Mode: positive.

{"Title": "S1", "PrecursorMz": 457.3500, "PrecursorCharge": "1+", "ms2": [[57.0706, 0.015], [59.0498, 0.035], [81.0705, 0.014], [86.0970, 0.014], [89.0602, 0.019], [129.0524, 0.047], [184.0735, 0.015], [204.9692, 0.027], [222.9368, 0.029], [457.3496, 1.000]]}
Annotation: Low-mass fragments fit 89.0602 C4H9O2+, 86.0970 C5H12N+, 81.0705 C6H9+, 59.0498 C3H7O+, 57.0706 C4H9+. No formula scored well. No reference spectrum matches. Retention 1840 s.

{"Title": "S2", "PrecursorMz": 620.3687, "PrecursorCharge": "1+", "ms2": [[67.0528, 0.085], [83.0862, 0.021], [86.0969, 0.180, "C5H12N+"], [104.1074, 1.000, "C5H14NO+"], [146.9817, 0.241, "C2H5NaO4P+"], [437.3044, 0.053], [561.2947, 0.757, "C29H47NaO7P+"], [562.2989, 0.104]]}
Annotation: Tentatively the lipid LPC 24:5 (C32H56NO7P, [M+Na]+). Retention 1845 s.

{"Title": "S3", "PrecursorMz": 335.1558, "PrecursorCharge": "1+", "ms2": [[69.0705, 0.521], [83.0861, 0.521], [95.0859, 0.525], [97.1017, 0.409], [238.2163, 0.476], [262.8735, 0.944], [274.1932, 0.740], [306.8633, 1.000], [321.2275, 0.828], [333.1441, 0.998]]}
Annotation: Low-mass fragments fit 97.1017 C7H13+, 95.0859 C7H11+, 83.0861 C6H11+, 69.0705 C5H9+. No formula scored well. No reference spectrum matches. Retention 1846 s.

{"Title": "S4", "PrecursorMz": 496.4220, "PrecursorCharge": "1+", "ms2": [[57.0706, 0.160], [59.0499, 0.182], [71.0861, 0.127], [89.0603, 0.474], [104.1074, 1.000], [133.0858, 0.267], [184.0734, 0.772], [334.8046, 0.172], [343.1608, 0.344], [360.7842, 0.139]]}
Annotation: Low-mass fragments fit 104.1074 C5H14NO+, 89.0603 C4H9O2+, 71.0861 C5H11+, 59.0499 C3H7O+, 57.0706 C4H9+. No formula scored well. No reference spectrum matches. Retention 1848 s.

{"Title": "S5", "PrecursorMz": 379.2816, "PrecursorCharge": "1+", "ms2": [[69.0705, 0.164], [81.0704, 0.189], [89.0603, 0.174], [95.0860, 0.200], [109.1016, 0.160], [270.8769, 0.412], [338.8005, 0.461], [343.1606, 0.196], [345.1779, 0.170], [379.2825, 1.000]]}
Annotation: C21H40NaO4+; most likely C21H40O4 as [M+Na]+. No structure assigned. Retention 1850 s.

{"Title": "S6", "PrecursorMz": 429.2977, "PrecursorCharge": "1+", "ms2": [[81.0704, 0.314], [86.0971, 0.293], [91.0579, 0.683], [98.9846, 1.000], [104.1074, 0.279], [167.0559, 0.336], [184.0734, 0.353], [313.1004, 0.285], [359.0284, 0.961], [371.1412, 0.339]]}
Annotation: Low-mass fragments fit 104.1074 C5H14NO+, 86.0971 C5H12N+, 81.0704 C6H9+. No formula scored well. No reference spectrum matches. Retention 1851 s.

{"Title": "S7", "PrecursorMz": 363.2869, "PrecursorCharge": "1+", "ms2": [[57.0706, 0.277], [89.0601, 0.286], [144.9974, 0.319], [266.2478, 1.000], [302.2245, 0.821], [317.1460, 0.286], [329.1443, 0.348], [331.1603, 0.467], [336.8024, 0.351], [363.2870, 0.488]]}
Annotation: Low-mass fragments fit 89.0601 C4H9O2+, 57.0706 C4H9+. No formula scored well. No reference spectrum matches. Retention 1855 s.

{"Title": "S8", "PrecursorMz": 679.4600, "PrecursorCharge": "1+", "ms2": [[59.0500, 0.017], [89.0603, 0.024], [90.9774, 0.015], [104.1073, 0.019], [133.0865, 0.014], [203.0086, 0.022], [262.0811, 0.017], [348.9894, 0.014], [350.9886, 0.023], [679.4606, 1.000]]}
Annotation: Best ion formula, uncertain: C33H68NaO12+. This ion alone may not settle the call. Retention 1856 s.

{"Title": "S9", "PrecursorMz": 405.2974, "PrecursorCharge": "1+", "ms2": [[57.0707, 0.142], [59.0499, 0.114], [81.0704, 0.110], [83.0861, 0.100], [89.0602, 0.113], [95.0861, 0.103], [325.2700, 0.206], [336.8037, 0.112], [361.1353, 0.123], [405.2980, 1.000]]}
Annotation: Low-mass fragments fit 95.0861 C7H11+, 89.0602 C4H9O2+, 83.0861 C6H11+, 81.0704 C6H9+, 59.0499 C3H7O+, 57.0707 C4H9+. No formula scored well. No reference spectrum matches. Retention 1857 s.

{"Title": "S10", "PrecursorMz": 408.3834, "PrecursorCharge": "1+", "ms2": [[57.0707, 0.187, "C4H9+"], [59.0499, 0.183, "C3H7O+"], [71.0861, 0.180, "C5H11+"], [81.0706, 0.190, "C6H9+"], [89.0602, 0.397], [95.0859, 0.261, "C7H11+"], [101.0600, 0.881, "C5H9O2+"], [133.0860, 0.184], [372.3618, 0.161], [390.3725, 1.000, "C26H48NO+"]]}
Annotation: Best ion formula, uncertain: C26H50NO2+. Retention 1858 s.

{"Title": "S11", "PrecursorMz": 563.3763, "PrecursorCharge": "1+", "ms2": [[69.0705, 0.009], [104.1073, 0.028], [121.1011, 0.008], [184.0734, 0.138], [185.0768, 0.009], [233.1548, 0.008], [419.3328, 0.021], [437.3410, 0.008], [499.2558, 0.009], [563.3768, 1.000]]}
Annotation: Low-mass fragments fit 121.1011 C9H13+, 104.1073 C5H14NO+, 69.0705 C5H9+. No formula scored well. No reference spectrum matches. Retention 1859 s.

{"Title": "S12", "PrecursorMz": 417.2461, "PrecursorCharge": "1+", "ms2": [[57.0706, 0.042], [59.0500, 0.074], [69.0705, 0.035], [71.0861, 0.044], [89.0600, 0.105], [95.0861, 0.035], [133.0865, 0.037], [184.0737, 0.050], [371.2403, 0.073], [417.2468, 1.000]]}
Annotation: Low-mass fragments fit 133.0865 C6H13O3+, 95.0861 C7H11+, 89.0600 C4H9O2+, 71.0861 C5H11+, 69.0705 C5H9+, 59.0500 C3H7O+, 57.0706 C4H9+. No formula scored well. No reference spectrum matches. Retention 1860 s.

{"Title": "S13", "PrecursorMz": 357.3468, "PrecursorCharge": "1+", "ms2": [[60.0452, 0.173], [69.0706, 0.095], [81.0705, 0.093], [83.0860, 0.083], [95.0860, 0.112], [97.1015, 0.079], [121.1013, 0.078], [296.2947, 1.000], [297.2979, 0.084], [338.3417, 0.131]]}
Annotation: Low-mass fragments fit 121.1013 C9H13+, 97.1015 C7H13+, 95.0860 C7H11+, 83.0860 C6H11+, 81.0705 C6H9+, 69.0706 C5H9+, 60.0452 C2H6NO+. Candidate ion formulas, none certain: C21H45N2O2+ 0.41. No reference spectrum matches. Retention 1861 s.

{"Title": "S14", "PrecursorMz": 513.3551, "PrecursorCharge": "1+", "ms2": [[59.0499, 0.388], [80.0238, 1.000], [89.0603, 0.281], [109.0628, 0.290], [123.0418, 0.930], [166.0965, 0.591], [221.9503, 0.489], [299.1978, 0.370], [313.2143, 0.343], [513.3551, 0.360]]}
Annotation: Low-mass fragments fit 89.0603 C4H9O2+, 59.0499 C3H7O+. No formula scored well. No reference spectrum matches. Retention 1863 s.

{"Title": "S15", "PrecursorMz": 383.3154, "PrecursorCharge": "1+", "ms2": [[59.0499, 0.570, "C3H7O+"], [81.0704, 0.936, "C6H9+"], [83.0861, 0.524, "C6H11+"], [95.0859, 1.000, "C7H11+"], [97.1016, 0.513, "C7H13+"], [109.1015, 0.722, "C8H13+"], [121.1013, 0.495, "C9H13+"], [273.2574, 0.829, "C20H33+"], [291.2680, 0.724, "C20H35O+"], [383.3155, 0.557, "C23H43O4+ (precursor)"]]}
Annotation: Tentatively the lipid MG 20:2 (C23H42O4, [M+H]+). Retention 1865 s.

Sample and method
Organism: Bathymodiolus azoricus
MS platform: Q Exactive
Preparation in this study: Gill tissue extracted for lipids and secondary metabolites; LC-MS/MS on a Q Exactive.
Sample: material: gill tissue
Data set: Bathymodiolus comp
Keywords: metabolomics
